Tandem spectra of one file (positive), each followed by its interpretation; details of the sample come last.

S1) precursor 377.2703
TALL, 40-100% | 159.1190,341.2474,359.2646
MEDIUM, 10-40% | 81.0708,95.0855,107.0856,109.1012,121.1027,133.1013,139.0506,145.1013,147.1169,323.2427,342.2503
Likely formula C23H36O4 ([M+H]+, ion C23H37O4+). It comes off at 227 s.
Assigned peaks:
- 81.0708 = C6H9+
- 95.0855 = C7H11+
- 107.0856 = C8H11+
- 109.1012 = C8H13+
- 133.1013 = C10H13+
- 145.1013 = C11H13+
- 147.1169 = C11H15+
- 341.2474 = C23H33O2+ (loss of 2 H2O)

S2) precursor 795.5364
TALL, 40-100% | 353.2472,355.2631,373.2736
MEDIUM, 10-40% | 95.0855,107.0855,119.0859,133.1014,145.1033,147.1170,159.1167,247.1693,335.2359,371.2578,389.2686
Small ions: 159.1167 C12H15+, 147.1170 C11H15+, 133.1014 C10H13+, 119.0859 C9H11+, 107.0855 C8H11+, 95.0855 C7H11+. No confident formula. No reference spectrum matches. It comes off at 258 s.

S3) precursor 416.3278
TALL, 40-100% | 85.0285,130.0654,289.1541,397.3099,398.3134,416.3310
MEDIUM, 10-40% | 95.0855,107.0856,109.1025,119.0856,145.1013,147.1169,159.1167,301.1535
Tentative composition C27H43O3+. What was isolated is the M+1 isotope of that ion. It comes off at 278 s.

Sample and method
Organism or sample type: Mus musculus
Acquired on: Q-Exactive
Preparation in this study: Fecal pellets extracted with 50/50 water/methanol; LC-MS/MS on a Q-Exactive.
Medium: high-fat diet
Time: collection 11
Cage: 3
Dose: 8 weeks
Treatment: room air control
Material: feces
Setting: On counter
Extract: 50/50 water/methanol
Genotype: LDLR knockout
Latitude and longitude as deposited: 32.84 N, 117.26 W
Title: Mouse Fecal Metabolites
Accession: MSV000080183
